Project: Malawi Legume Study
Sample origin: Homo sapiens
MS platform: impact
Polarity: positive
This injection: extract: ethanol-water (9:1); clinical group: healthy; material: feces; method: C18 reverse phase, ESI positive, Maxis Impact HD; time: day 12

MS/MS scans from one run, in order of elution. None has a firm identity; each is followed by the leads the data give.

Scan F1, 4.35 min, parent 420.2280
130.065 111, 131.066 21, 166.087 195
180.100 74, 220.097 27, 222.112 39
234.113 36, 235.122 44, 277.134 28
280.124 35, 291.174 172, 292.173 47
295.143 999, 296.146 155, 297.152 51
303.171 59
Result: Best ion formula, uncertain: C25H30N3O3+.
Annotated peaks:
- 130.065 C9H8N+
- 166.087 C9H12NO2+
- 235.122 C16H15N2+
- 291.174 C21H23O+
- 295.143 C18H19N2O2+
- 303.171 C17H23N2O3+

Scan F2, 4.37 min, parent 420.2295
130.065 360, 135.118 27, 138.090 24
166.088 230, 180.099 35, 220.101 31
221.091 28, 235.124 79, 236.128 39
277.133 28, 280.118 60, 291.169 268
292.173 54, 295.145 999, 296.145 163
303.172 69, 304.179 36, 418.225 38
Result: Best ion formula, uncertain: C25H30N3O3+.
Annotated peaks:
- 130.065 C9H8N+
- 235.124 C16H15N2+
- 291.169 C16H23N2O3+
- 295.145 C18H19N2O2+
- 296.145 C22H18N+
- 303.172 C17H23N2O3+

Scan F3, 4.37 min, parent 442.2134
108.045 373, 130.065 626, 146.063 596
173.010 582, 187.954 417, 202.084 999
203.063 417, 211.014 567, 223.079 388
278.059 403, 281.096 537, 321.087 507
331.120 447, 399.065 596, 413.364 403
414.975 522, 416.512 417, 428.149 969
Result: Best ion formula, uncertain: C25H29N3NaO3+. This ion alone may not settle the call.

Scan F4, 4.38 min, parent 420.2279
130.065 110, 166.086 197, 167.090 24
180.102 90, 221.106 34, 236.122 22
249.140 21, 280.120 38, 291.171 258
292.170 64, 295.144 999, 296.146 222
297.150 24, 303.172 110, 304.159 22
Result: Best ion formula, uncertain: C25H30N3O3+.
Annotated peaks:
- 130.065 C9H8N+
- 166.086 C9H12NO2+
- 180.102 C10H14NO2+
- 291.171 C16H23N2O3+
- 292.170 C20H22NO+
- 295.144 C18H19N2O2+
- 303.172 C17H23N2O3+

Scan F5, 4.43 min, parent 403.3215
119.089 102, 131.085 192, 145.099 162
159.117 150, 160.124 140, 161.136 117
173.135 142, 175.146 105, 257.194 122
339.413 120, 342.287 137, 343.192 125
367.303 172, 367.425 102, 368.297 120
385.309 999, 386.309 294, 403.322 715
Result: The ion is C26H43O3+.

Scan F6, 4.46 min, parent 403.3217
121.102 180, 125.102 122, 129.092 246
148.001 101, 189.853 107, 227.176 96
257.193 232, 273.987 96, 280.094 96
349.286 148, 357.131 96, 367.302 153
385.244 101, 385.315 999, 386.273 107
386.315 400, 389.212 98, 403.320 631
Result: Best ion formula, uncertain: C26H43O3+.

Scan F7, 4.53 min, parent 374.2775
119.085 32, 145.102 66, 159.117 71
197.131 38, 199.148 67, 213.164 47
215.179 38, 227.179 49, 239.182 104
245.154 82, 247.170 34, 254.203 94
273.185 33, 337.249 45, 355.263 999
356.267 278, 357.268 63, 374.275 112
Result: Ranked ion formulas (unconfirmed): C22H36N3O2+ (90% of fragment height). The first would be C22H35N3O2 as [M+H]+. If C22H36N3O2+: fragment formulas: 245.154 C16H21O2+, 227.179 C17H23+, 213.164 C16H21+, 199.148 C15H19+, 159.117 C12H15+, 145.102 C11H13+.

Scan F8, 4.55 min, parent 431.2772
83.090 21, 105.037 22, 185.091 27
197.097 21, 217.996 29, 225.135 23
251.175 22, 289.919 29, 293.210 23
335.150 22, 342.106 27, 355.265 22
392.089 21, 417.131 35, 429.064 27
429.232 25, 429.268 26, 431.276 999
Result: Best ion formula, uncertain: C24H40NaO5+. A better scan would help confirm this.
